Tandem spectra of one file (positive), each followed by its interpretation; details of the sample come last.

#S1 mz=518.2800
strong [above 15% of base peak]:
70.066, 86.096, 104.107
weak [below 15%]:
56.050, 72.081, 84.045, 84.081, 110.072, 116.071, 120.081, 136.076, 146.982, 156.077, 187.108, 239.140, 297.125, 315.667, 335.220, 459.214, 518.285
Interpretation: Low-mass fragments fit 120.081 C8H10N+, 104.107 C5H14NO+, 86.096 C5H12N+, 72.081 C4H10N+, 70.066 C4H8N+. Often a marker: 104.107 (choline), 86.096 (leucine or isoleucine immonium), 70.066 (proline immonium); isomers are possible. Formula: undetermined. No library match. Retention 3.6 min.

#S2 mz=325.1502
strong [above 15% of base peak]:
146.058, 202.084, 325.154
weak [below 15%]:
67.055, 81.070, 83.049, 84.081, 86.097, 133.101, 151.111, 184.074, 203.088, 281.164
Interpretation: Best ion formula, uncertain: C17H22N2NaO3+. A better scan would help confirm this. Estimated probability 0.63. Retention 3.5 min.
Fragment ions: 86.097: C5H12N+ | 146.058: C7H9NNaO+ | 151.111: C10H15O+ | 202.084: C10H13NNaO2+ | 281.164: C16H22N2NaO+ | 325.154: C17H22N2NaO3+ (precursor)

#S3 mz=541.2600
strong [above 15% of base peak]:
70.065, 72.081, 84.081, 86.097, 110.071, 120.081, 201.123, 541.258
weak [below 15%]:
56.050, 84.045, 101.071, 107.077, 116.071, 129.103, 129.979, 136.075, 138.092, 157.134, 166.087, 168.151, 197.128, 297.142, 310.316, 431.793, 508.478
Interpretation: Low-mass fragments fit 166.087 C9H12NO2+, 129.103 C6H13N2O+, 120.081 C8H10N+, 116.071 C5H10NO2+, 110.071 C5H8N3+, 101.071 C4H9N2O+, 86.097 C5H12N+, 84.081 C5H10N+, 84.045 C4H6NO+, 72.081 C4H10N+, 70.065 C4H8N+, 56.050 C3H6N+. Often a marker: 120.081 (phenylalanine immonium), 110.071 (histidine immonium), 86.097 (leucine or isoleucine immonium); isomers are possible. Formula: undetermined. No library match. Retention 3.6 min.

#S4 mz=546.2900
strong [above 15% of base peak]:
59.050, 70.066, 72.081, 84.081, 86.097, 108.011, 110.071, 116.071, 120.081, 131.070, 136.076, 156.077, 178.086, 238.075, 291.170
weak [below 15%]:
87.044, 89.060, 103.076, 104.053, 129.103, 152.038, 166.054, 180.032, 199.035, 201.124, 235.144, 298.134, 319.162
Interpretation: Low-mass fragments fit 136.076 C8H10NO+, 129.103 C6H13N2O+, 120.081 C8H10N+, 116.071 C5H10NO2+, 89.060 C4H9O2+, 87.044 C4H7O2+, 86.097 C5H12N+, 84.081 C5H10N+, 72.081 C4H10N+, 70.066 C4H8N+, 59.050 C3H7O+. Often a marker: 136.076 (tyrosine immonium), 120.081 (phenylalanine immonium), 86.097 (leucine or isoleucine immonium); isomers are possible. Formula: undetermined. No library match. Retention 3.6 min.

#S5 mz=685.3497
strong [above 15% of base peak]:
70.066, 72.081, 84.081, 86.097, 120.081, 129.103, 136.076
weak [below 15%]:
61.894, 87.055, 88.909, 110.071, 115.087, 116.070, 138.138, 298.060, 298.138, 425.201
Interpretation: Low-mass fragments fit 129.103 C6H13N2O+, 120.081 C8H10N+, 116.070 C5H10NO2+, 115.087 C5H11N2O+, 87.055 C3H7N2O+, 86.097 C5H12N+, 84.081 C5H10N+, 72.081 C4H10N+, 70.066 C4H8N+. Often a marker: 120.081 (phenylalanine immonium), 86.097 (leucine or isoleucine immonium), 84.081 (lysine or pipecolate immonium); isomers are possible. Formula: undetermined. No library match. Retention 3.5 min.

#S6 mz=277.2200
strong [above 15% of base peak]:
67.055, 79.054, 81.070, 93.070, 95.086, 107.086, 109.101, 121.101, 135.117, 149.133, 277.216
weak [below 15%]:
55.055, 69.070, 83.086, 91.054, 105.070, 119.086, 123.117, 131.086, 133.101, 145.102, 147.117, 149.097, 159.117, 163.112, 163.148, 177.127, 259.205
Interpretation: Low-mass fragments fit 69.070 C5H9+, 67.055 C5H7+, 55.055 C4H7+. Formula candidates: C15H33O2S+ 0.12. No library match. Retention 3.5 min.

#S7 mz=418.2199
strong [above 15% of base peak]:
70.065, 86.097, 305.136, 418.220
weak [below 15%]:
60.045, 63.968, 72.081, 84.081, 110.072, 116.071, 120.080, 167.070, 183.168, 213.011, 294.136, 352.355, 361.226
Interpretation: Low-mass fragments fit 120.080 C8H10N+, 116.071 C5H10NO2+, 86.097 C5H12N+, 84.081 C5H10N+, 72.081 C4H10N+, 70.065 C4H8N+, 60.045 C2H6NO+. Often a marker: 120.080 (phenylalanine immonium), 86.097 (leucine or isoleucine immonium), 70.065 (proline immonium); isomers are possible. Formula candidates: C21H33NNaO6+ 0.09. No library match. Retention 3.6 min.

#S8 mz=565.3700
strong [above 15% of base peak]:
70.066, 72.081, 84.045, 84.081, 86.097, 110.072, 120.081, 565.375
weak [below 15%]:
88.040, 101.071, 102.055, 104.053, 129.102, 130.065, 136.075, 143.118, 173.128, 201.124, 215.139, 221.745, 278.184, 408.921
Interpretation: Best ion formula, uncertain: C28H49N6O6+. Another ion of the same compound would help confirm this. Estimated probability 0.71. Retention 3.5 min.
Fragment ions: 70.066: C4H8N+ | 72.081: C4H10N+ | 84.045: C4H6NO+ | 84.081: C5H10N+ | 86.097: C5H12N+ | 88.040: C3H6NO2+ | 101.071: C4H9N2O+ | 102.055: C4H8NO2+ | 110.072: C5H8N3+ | 120.081: C8H10N+ | 129.102: C6H13N2O+ | 130.065: C9H8N+ | 136.075: C8H10NO+ | 143.118: C7H15N2O+ | 201.124: C9H17N2O3+ | 215.139: C10H19N2O3+ | 278.184: C10H24N5O4+ | 565.375: C28H49N6O6+ (precursor)

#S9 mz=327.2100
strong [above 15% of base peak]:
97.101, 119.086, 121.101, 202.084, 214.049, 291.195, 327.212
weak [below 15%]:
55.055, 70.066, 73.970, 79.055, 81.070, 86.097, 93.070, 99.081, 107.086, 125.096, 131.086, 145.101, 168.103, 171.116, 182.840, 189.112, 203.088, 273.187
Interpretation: Best ion formula, uncertain: C17H31N2O2S+. A better scan would help confirm this. Estimated probability 0.77. Retention 3.5 min.
Fragment ions: 55.055: C4H7+ | 70.066: C4H8N+ | 73.970: CNOS+ | 79.055: C6H7+ | 81.070: C6H9+ | 86.097: C5H12N+ | 93.070: C7H9+ | 97.101: C7H13+ | 99.081: C6H11O+ | 107.086: C8H11+ | 119.086: C9H11+ | 121.101: C9H13+ | 125.096: C8H13O+ | 131.086: C10H11+ | 145.101: C11H13+ | 168.103: C9H14NO2+ | 273.187: C15H29O2S+ | 327.212: C17H31N2O2S+ (precursor)

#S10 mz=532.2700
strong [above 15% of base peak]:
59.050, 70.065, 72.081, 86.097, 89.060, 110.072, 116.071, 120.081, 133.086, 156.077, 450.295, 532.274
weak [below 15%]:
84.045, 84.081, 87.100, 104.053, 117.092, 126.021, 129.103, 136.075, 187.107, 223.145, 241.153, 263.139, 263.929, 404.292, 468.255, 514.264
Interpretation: Low-mass fragments fit 133.086 C6H13O3+, 129.103 C6H13N2O+, 120.081 C8H10N+, 117.092 C6H13O2+, 116.071 C5H10NO2+, 89.060 C4H9O2+, 86.097 C5H12N+, 84.081 C5H10N+, 84.045 C4H6NO+, 72.081 C4H10N+, 70.065 C4H8N+, 59.050 C3H7O+. Often a marker: 133.086 (polyethylene glycol unit), 120.081 (phenylalanine immonium), 89.060 (polyethylene glycol unit); isomers are possible. Formula: undetermined. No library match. Retention 3.5 min.

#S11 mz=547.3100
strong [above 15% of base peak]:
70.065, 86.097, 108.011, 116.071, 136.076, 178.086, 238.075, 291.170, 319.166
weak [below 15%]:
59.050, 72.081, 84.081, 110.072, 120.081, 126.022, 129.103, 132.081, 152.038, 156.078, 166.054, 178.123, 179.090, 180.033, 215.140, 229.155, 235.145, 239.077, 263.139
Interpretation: C28H43N4O7+; most likely C28H42N4O7 as [M+H]+. No structure assigned. A better scan would help confirm this. Estimated probability 0.72. Retention 3.5 min.
Fragment ions: 70.065: C4H8N+ | 72.081: C4H10N+ | 84.081: C5H10N+ | 86.097: C5H12N+ | 110.072: C5H8N3+ | 116.071: C5H10NO2+ | 120.081: C8H10N+ | 136.076: C8H10NO+ | 178.086: C10H12NO2+ | 178.123: C11H16NO+ | 229.155: C11H21N2O3+ | 235.145: C13H19N2O2+ | 238.075: C14H10N2O2+• | 291.170: C16H23N2O3+ | 319.166: C17H23N2O4+

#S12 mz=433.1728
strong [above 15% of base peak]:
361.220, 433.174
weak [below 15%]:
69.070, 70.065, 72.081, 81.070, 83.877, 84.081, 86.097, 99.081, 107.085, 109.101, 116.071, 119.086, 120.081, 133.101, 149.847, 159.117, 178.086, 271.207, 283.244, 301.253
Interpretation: Best ion formula, uncertain: C23H26N2NaO5+. A better scan would help confirm this. Retention 3.6 min.

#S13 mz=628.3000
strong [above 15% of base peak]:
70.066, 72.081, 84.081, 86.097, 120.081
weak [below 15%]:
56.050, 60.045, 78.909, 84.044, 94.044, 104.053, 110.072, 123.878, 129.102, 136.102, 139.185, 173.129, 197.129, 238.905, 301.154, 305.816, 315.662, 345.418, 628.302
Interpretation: Low-mass fragments fit 120.081 C8H10N+, 86.097 C5H12N+, 84.081 C5H10N+, 84.044 C4H6NO+, 72.081 C4H10N+, 70.066 C4H8N+. Often a marker: 120.081 (phenylalanine immonium), 86.097 (leucine or isoleucine immonium), 84.081 (lysine or pipecolate immonium); isomers are possible. Formula: undetermined. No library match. Retention 3.6 min.

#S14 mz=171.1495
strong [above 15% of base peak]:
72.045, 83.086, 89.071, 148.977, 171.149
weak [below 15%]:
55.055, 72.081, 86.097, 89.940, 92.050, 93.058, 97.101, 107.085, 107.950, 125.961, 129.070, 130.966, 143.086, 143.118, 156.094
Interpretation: C9H19N2O+; most likely C9H18N2O as [M+H]+. No structure assigned. Estimated probability 0.88. Retention 3.6 min.
Fragment ions: 55.055: C4H7+ | 72.045: C3H6NO+ | 83.086: C6H11+ | 86.097: C5H12N+ | 89.071: C3H9N2O+ | 97.101: C7H13+ | 171.149: C9H19N2O+ (precursor)
Ranked candidates for C9H18N2O [M+H]+: 3-Cyclohexyl-1,1-dimethylurea, CN(C)C(=O)NC1CCCCC1: 0.27 | something else: 0.73

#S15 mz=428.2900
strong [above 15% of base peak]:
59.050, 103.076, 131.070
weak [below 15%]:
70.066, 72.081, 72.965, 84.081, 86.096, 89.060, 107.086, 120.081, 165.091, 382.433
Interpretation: Formula candidates: C25H38N3O3+ 0.67. The first would be C25H37N3O3 as [M+H]+. Under C25H38N3O3+: main product ions: 131.070 C6H11O3+, 103.076 C5H11O2+, 86.096 C5H12N+, 72.081 C4H10N+, 59.050 C3H7O+. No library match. Retention 3.6 min.

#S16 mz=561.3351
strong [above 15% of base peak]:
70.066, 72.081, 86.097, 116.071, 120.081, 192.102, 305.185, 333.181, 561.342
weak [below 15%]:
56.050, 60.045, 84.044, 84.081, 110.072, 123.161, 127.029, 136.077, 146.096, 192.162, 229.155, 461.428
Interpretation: Low-mass fragments fit 120.081 C8H10N+, 116.071 C5H10NO2+, 86.097 C5H12N+, 84.081 C5H10N+, 72.081 C4H10N+, 70.066 C4H8N+. Often a marker: 120.081 (phenylalanine immonium), 86.097 (leucine or isoleucine immonium), 70.066 (proline immonium); isomers are possible. Formula candidates: C31H49N2O5S+ 0.10. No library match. Retention 3.6 min.

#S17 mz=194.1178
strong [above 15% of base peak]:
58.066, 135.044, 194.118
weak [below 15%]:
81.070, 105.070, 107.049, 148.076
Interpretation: [M]+ of C11H16NO2; best candidate, uncertain: (4-carboxyphenyl)methyl-trimethylazanium, C[N+](C)(C)Cc1ccc(C(=O)O)cc1. Estimated probability 0.57. Retention 3.5 min.
Fragment ions: 58.066: C3H8N+ | 107.049: C7H7O+ | 135.044: C8H7O2+ | 194.118: C11H16NO2+ (precursor)
Ranked candidates for C11H16NO2 [M]+: (4-carboxyphenyl)methyl-trimethylazanium, C[N+](C)(C)Cc1ccc(C(=O)O)cc1: 0.57 | (3-carboxyphenyl)methyl-trimethylazanium, C[N+](C)(C)Cc1cccc(C(=O)O)c1: 0.06 | something else: 0.37

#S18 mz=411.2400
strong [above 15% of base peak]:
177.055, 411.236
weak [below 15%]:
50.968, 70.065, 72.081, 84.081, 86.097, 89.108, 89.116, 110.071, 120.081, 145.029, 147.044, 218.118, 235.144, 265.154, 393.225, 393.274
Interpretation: Low-mass fragments fit 120.081 C8H10N+, 86.097 C5H12N+, 84.081 C5H10N+, 72.081 C4H10N+, 70.065 C4H8N+. Often a marker: 86.097 (leucine or isoleucine immonium), 70.065 (proline immonium); isomers are possible. Formula: undetermined. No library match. Retention 3.5 min.

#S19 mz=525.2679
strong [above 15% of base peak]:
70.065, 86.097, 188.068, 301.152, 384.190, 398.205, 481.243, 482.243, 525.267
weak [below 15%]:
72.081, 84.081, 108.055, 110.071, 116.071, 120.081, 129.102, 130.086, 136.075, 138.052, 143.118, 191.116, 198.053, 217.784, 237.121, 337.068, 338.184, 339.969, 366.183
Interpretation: C26H38N4NaO6+; most likely C26H38N4O6 as [M+Na]+. No structure assigned. Another ion of the same compound would help confirm this. Estimated probability 0.88. Retention 3.6 min.
Fragment ions: 70.065: C4H8N+ | 72.081: C4H10N+ | 84.081: C5H10N+ | 86.097: C5H12N+ | 110.071: C5H8N3+ | 120.081: C8H10N+ | 129.102: C6H13N2O+ | 191.116: C9H16N2NaO+ | 237.121: C10H18N2NaO3+ | 338.184: C18H25N3NaO2+ | 398.205: C20H29N3NaO4+ | 525.267: C26H38N4NaO6+ (precursor)

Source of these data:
Organism or sample type: Mus musculus
Instrument: Q Exactive
Study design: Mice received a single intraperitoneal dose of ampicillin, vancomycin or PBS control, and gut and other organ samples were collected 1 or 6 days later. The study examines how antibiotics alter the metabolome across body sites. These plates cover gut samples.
Preparation in this study: Tissue extracted with methanol-water (1:1), sulfadimethoxine internal standard; reverse phase C18 LC-MS/MS on Q Exactive, positive electrospray.
Material: caecum
Method: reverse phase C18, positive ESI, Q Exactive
Extract: methanol-water (1:1)
Data set: ABX 3D Mouse Plates 1-16
Keywords: 3DMouse
MassIVE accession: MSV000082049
